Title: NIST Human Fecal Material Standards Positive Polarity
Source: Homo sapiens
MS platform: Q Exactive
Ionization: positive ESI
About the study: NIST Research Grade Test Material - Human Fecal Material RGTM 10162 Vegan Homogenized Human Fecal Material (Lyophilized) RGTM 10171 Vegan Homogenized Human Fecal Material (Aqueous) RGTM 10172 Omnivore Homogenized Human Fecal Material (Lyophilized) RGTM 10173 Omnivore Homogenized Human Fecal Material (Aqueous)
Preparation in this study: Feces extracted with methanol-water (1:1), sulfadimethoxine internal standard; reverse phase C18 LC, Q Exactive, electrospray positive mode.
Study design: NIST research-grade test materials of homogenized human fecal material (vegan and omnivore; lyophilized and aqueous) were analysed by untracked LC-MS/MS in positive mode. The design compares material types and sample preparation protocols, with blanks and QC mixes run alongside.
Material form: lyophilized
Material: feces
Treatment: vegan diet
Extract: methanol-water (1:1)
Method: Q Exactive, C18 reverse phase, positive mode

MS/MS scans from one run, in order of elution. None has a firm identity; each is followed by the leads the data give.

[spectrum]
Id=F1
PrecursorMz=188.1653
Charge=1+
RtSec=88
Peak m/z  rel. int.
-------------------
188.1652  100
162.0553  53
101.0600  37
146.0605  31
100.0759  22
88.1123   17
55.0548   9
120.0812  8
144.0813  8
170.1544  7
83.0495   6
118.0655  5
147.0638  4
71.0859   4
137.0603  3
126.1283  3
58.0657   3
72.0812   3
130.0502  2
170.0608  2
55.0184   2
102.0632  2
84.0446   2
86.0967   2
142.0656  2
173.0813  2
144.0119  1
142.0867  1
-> Likely formula C10H21NO2 ([M+H]+, ion C10H22NO2+).

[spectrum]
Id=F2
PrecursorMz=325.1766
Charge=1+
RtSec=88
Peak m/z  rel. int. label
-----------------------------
325.1765  100       precursor
225.1238  54        C11H17N2O3+
125.0714  30        C6H9N2O+
101.0600  14        C5H9O2+
55.0548   9         C4H7+
309.1814  8
307.1658  7         C16H23N2O4+ (loss of H2O)
226.1276  7
207.1135  6         C11H15N2O2+
156.1021  5         C8H14NO2+
192.1025  4         C11H14NO2+
182.1184  4         C10H16NO2+
210.1132  3         C11H16NO3+
83.0495   3         C5H7O+
70.0655   3         C4H8N+
237.0580  3
84.0811   2         C5H10N+
118.0866  2
126.0748  2
166.0870  2
183.1136  2
131.0822  1
164.1076  1
265.1914  1
116.0710  1
211.1448  1
175.0758  1
289.1553  1
-> Tentative composition C16H25N2O5+. This scan alone may not settle the call.

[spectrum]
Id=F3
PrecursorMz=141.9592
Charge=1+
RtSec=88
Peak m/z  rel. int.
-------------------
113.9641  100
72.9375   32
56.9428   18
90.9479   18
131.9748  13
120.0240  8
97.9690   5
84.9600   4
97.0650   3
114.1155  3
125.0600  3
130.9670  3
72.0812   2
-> Reads as inorganic or metal-containing ion.

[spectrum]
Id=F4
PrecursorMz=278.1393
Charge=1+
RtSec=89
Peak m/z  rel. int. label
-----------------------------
278.1391  100       precursor
140.1076  42        C8H14NO+
262.1080  12        C14H16NO4+ (loss of CH4)
86.0967   6         C5H12N+
124.1124  5         C8H14N+
84.0810   5         C5H10N+
207.1022  5         C12H15O3+ (loss of C3H5NO)
215.0850  4
233.1289  4
101.0599  4         C5H9O2+
261.1238  4
70.0656   3         C4H8N+
116.0708  3         C5H10NO2+
72.0811   3         C4H10N+
178.0867  3         C10H12NO2+
218.0813  3         C12H12NO3+ (loss of C3H8O)
55.0548   3         C4H7+
122.0968  3         C8H12N+
149.0237  3         C8H5O3+
179.1071  2         C11H15O2+ (loss of C4H5NO2)
236.9853  2
141.1111  2
91.0544   2         C7H7+
121.0288  2         C7H5O2+
225.9799  2
189.0911  2         C12H13O2+ (loss of C3H7NO2)
129.1026  2
213.9799  2
-> Likely formula C15H19NO4 ([M+H]+, ion C15H20NO4+).

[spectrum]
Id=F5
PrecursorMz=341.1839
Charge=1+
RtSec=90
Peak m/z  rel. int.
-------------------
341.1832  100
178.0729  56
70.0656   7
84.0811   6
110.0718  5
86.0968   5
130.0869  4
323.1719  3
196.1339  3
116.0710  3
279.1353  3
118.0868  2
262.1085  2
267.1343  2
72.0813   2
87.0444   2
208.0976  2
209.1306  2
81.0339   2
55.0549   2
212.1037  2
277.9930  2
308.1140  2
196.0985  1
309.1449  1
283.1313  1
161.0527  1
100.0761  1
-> Small ions: 130.0869 C6H12NO2+, 116.0710 C5H10NO2+, 110.0718 C5H8N3+, 86.0968 C5H12N+, 84.0811 C5H10N+, 70.0656 C4H8N+. Candidate ion formulas, none certain: C16H21N8O+ (score 0.10, explains 53%). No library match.

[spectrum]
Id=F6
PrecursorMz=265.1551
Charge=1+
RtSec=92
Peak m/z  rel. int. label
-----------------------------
120.0812  100       C8H10N+
122.0717  50
265.1551  24        precursor
144.0483  13
121.0845  9
249.1237  6         C13H17N2O3+ (loss of CH4)
130.0868  4         C6H12NO2+
123.0751  4
72.0812   4
118.0867  3
219.1496  3
202.1237  2
220.1338  2
-> [M+H]+ of C14H20N2O3; probably Phenylalanylvaline, CC(C)C(NC(=O)C(N)Cc1ccccc1)C(=O)O or a near isomer.
Structure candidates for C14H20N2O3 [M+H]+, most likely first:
- 87% Phenylalanylvaline, CC(C)C(NC(=O)C(N)Cc1ccccc1)C(=O)O
- 13% something else

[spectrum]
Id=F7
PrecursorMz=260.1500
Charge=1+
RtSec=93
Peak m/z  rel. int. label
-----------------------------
202.1083  100       C9H16NO4+ (loss of C3H6O)
220.1184  98        C9H18NO5+ (loss of C3H4)
156.1023  80        C8H14NO2+
144.1024  52        C7H14NO2+
198.1133  51        C10H16NO3+ (loss of C2H6O2)
100.0760  41        C5H10NO+
232.0720  37
86.0967   30        C5H12N+
70.0656   28        C4H8N+
216.1237  28        C10H18NO4+ (loss of C2H4O)
184.0974  26        C9H14NO3+ (loss of C3H8O2)
84.0811   25        C5H10N+
136.0764  21        C8H10NO+
161.0712  20
101.0600  19        C5H9O2+
120.0814  19        C8H10N+
55.0549   18        C4H7+
244.1187  16        C11H18NO5+ (loss of CH4)
154.0869  16        C8H12NO2+
239.0233  16
188.0712  14
129.1029  14
170.1181  13        C9H16NO2+ (loss of C3H6O3)
214.0620  12
207.1020  12        C12H15O3+ (loss of 2 H2O + NH3)
84.0447   12        C4H6NO+
102.0554  11        C4H8NO2+
72.0812   11        C4H10N+
-> Likely formula C12H21NO5 ([M+H]+, ion C12H22NO5+).

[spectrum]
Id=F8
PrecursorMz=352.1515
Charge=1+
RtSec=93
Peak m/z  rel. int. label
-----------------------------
141.0665  100       C6H9N2O2+
166.0867  81        C9H12NO2+
120.0813  80        C8H10N+
159.0769  77        C6H11N2O3+
187.0720  52        C7H11N2O4+
102.0553  33        C4H8NO2+
136.0765  26        C8H10NO+
130.0503  21        C5H8NO3+
84.0449   17        C4H6NO+
124.0402  16        C6H6NO2+
84.0811   14        C5H10N+
121.0848  12
70.0657   12        C4H8N+
72.0814   12        C4H10N+
96.0447   11        C5H6NO+
182.0819  10        C9H12NO3+
130.0872  9         C6H12NO2+
277.1193  9         C14H17N2O4+ (loss of C2H5NO2)
101.0601  8         C5H9O2+
142.0699  8
167.0904  8
129.1027  7         C6H13N2O+
144.1024  7         C7H14NO2+
334.1420  6
336.1592  6
248.0932  6         C13H14NO4+
88.0397   6         C3H6NO2+
165.0555  6         C9H9O3+
-> Tentatively Gly-Glu-Phe, NCC(=O)NC(CCC(=O)O)C(=O)NC(Cc1ccccc1)C(=O)O or a related isomer (C16H21N3O6, [M+H]+).
Structure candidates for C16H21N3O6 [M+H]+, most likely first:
- 65% Gly-Glu-Phe, NCC(=O)NC(CCC(=O)O)C(=O)NC(Cc1ccccc1)C(=O)O
- 4% Glu-Gly-Phe, NC(CCC(=O)O)C(=O)NCC(=O)NC(Cc1ccccc1)C(=O)O
- 31% something else

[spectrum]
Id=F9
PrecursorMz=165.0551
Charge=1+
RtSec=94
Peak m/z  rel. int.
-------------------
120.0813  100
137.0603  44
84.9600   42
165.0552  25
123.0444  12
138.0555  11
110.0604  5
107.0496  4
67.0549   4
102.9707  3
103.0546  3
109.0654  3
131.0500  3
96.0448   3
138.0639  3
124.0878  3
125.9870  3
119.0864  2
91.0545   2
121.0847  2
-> Mass differences fit CO to 137.0603, C2H2O to 123.0444. Small ions: 137.0603 C8H9O2+, 123.0444 C7H7O2+. Formula: undetermined. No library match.

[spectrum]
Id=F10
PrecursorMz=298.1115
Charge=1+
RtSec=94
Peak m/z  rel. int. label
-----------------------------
298.1118  100       precursor
180.0483  44        C9H10NOS+
280.1006  28        C14H18NO3S+ (loss of H2O)
101.0601  24        C5H9O2+
197.1294  23
55.0548   20        C4H7+
97.0763   18
116.0711  16        C5H10NO2+
70.0656   14        C4H8N+
86.0967   12        C5H12N+
210.0226  9         C9H8NO3S+ (loss of C5H12O)
83.0494   8         C5H7O+
281.1506  8
207.1136  8
136.0763  8         C8H10NO+
179.0168  8         C9H7O2S+
157.1339  7
87.0443   7         C4H7O2+
281.1042  7
84.0811   7         C5H10N+
144.1024  6         C7H14NO2+
198.0592  6         C9H12NO2S+
229.1553  6
72.0812   5         C4H10N+
252.1716  5
198.1328  5
208.0975  5         C11H14NO3+ (loss of C3H6OS)
91.8875   5
-> Tentative composition C14H20NO4S+. This scan alone may not settle the call.

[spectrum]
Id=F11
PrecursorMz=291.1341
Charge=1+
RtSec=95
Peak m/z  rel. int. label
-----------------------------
291.1341  100       precursor
273.1237  33        C15H17N2O3+ (loss of H2O)
131.0531  27
70.0657   20        C4H8N+
86.0969   14        C5H12N+
72.0813   13        C4H10N+
268.8922  12
191.0825  12        C10H11N2O2+
129.1029  11        C6H13N2O+
101.0601  10        C5H9O2+
116.0711  10        C5H10NO2+
275.1393  10
274.1081  9         C15H16NO4+ (loss of NH3)
113.0424  8
114.0555  8         C5H8NO2+
200.1293  8
274.1289  7
183.0654  6         C9H11O4+
120.0813  6         C8H10N+
246.1350  6
245.0926  5         C13H13N2O3+ (loss of C2H6O)
252.0009  5
215.1397  5
91.8892   5
135.0146  4
69.0704   4         C5H9+
173.0714  4         C10H9N2O+
111.0446  4         C6H7O2+
-> Tentative composition C15H19N2O4+. This scan alone may not settle the call.

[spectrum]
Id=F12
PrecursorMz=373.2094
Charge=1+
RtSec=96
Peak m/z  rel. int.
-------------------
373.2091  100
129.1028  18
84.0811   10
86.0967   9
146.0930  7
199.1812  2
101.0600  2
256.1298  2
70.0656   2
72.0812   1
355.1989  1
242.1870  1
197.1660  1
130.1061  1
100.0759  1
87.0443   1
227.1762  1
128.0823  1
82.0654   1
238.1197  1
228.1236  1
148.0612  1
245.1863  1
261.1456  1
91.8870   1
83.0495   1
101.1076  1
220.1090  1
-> Candidate ion formulas, none certain: C16H29N4O6+ (score 0.74, explains 96%). If right, neutral C16H28N4O6, [M+H]+. Assuming C16H29N4O6+: fragments: 355.1989 C16H27N4O5+, 256.1298 C11H18N3O4+, 242.1870 C12H24N3O2+, 238.1197 C11H16N3O3+, 228.1236 C11H18NO4+, 227.1762 C12H23N2O2+, 199.1812 C11H23N2O+, 197.1660 C11H21N2O+, 146.0930 C5H12N3O2+, 129.1028 C6H13N2O+, 128.0823 C5H10N3O+, 101.0600 C5H9O2+, 100.0759 C5H10NO+, 87.0443 C4H7O2+, 86.0967 C5H12N+, 84.0811 C5H10N+, 82.0654 C5H8N+, 72.0812 C4H10N+, 70.0656 C4H8N+. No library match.

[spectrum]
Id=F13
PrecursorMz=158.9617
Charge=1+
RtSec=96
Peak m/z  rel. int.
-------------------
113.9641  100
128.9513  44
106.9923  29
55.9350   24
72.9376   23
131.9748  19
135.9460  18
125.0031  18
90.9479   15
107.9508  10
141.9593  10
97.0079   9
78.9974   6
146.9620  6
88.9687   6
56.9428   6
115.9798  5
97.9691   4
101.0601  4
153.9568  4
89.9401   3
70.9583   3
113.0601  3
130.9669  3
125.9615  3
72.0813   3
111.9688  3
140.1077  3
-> Reads as inorganic or metal-containing ion.

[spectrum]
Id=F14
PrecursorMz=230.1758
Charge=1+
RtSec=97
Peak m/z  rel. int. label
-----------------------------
144.1025  100       C7H14NO2+ (loss of C5H10O)
126.0918  23        C7H12NO+
230.1757  10        precursor
145.1056  9
98.0967   6         C6H12N+
86.0966   5         C5H12N+
186.0921  5
101.0600  5         C5H9O2+
72.0812   4         C4H10N+
99.0443   4
148.0609  3
130.0505  3
212.0921  3
166.1231  3
121.0653  3
172.1335  2
116.0711  2
70.0656   2
55.0548   2
184.0976  2
155.0705  2
-> Likely formula C12H23NO3 ([M+H]+, ion C12H24NO3+).

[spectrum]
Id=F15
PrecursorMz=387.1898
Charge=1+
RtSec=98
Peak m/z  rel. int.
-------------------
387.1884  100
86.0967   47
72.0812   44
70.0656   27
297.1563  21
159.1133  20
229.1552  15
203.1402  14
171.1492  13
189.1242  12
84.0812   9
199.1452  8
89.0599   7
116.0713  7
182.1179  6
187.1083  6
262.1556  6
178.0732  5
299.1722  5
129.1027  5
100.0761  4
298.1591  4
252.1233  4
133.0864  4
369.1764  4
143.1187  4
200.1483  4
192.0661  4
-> Small ions: 171.1492 C9H19N2O+, 159.1133 C7H15N2O2+, 143.1187 C7H15N2O+, 133.0864 C6H13O3+, 129.1027 C6H13N2O+, 116.0713 C5H10NO2+, 100.0761 C5H10NO+, 89.0599 C4H9O2+, 86.0967 C5H12N+, 84.0812 C5H10N+, 72.0812 C4H10N+, 70.0656 C4H8N+. Candidate ion formulas, none certain: C19H28N2NaO5+ (score 0.30, explains 93%). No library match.

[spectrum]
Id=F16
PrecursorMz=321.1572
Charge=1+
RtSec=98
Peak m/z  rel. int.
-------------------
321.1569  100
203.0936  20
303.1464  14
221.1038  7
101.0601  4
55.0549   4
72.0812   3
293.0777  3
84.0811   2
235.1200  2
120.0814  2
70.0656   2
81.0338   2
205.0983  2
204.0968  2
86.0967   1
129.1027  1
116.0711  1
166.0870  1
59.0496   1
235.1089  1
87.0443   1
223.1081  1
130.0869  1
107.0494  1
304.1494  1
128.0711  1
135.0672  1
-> Mass differences fit H2O to 303.1464. Candidate ion formulas, none certain: C15H21N4O4+ (score 0.61, explains 92%). If right, neutral C15H20N4O4, [M+H]+. Assuming C15H21N4O4+: peaks explained: 303.1464 C15H19N4O3+, 235.1200 C11H15N4O2+, 235.1089 C12H15N2O3+, 221.1038 C10H13N4O2+, 203.0936 C10H11N4O+, 166.0870 C9H12NO2+, 135.0672 C6H7N4+, 130.0869 C6H12NO2+, 129.1027 C6H13N2O+, 128.0711 C6H10NO2+, 120.0814 C8H10N+, 116.0711 C5H10NO2+, 107.0494 C7H7O+, 101.0601 C5H9O2+, 87.0443 C4H7O2+, 86.0967 C5H12N+, 84.0811 C5H10N+, 81.0338 C5H5O+, 72.0812 C4H10N+, 70.0656 C4H8N+, 59.0496 C3H7O+, 55.0549 C4H7+. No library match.

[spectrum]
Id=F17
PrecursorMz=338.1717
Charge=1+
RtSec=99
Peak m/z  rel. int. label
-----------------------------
338.1721  100       precursor
100.0759  19        C5H10NO+
140.0348  18        C6H6NO3+
221.0928  17        C11H13N2O3+
238.1193  16        C11H16N3O3+
101.0600  15        C5H9O2+
84.0811   15        C5H10N+
148.1128  14        C10H14N+
176.0826  11        C9H10N3O+
55.0548   11        C4H7+
154.0868  11        C8H12NO2+
239.1030  8         C11H15N2O4+ (loss of C5H9NO)
136.0764  8         C8H10NO+
220.1091  8         C11H14N3O2+
164.0710  7         C9H10NO2+
209.1296  7         C11H17N2O2+
70.0656   7         C4H8N+
150.0555  5         C8H8NO2+
128.0713  5         C6H10NO2+
122.0605  5         C7H8NO+
130.0868  5         C6H12NO2+
86.0967   5         C5H12N+
164.0823  4         C8H10N3O+
322.1284  4
138.0669  4         C6H8N3O+
196.1339  4         C11H18NO2+
83.0494   3         C5H7O+
165.1396  3         C10H17N2+
-> Tentative composition C16H24N3O5+.

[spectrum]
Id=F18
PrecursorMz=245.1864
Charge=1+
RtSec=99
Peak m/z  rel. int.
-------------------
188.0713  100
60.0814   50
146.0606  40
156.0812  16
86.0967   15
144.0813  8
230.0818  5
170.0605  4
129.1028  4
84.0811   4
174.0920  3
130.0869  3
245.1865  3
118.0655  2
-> Composition C12H25N2O3+; not identified further. This scan alone may not settle the call. Some main peaks are unassigned, so the spectrum may be mixed.

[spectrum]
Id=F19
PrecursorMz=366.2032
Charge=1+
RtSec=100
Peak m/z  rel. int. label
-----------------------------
120.0812  100       C8H10N+
72.0812   52        C4H10N+
219.1498  41        C13H19N2O+
136.0761  17        C8H10NO+
223.1080  14        C11H15N2O3+
84.0811   13        C5H10N+
247.1446  12        C14H19N2O2+
70.0656   12        C4H8N+
86.0966   12        C5H12N+
118.0866  11        C5H12NO2+
267.1344  9         C13H19N2O4+ (loss of C5H9NO)
249.1245  9         C13H17N2O3+
250.1086  8         C13H16NO4+
249.1606  8         C14H21N2O2+
366.2037  8         precursor
130.0505  7         C5H8NO3+
251.1030  7         C12H15N2O4+
55.0549   7         C4H7+
121.0848  7
142.0504  7         C6H8NO3+
129.1028  6         C6H13N2O+
101.0601  6         C5H9O2+
110.0715  5         C5H8N3+
348.1936  5         C18H26N3O4+ (loss of H2O)
220.1534  4
360.8288  4
84.0447   4         C4H6NO+
110.0608  4
-> Likely formula C18H27N3O5 ([M+H]+, ion C18H28N3O5+). Class: Polypeptides.
Structure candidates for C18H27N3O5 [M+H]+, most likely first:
- 30% Val-Phe-Thr, CC(C)C(N)C(=O)NC(Cc1ccccc1)C(=O)NC(C(=O)O)C(C)O
- 3% Phe-Val-Thr, CC(C)C(NC(=O)C(N)Cc1ccccc1)C(=O)NC(C(=O)O)C(C)O
- 67% something else
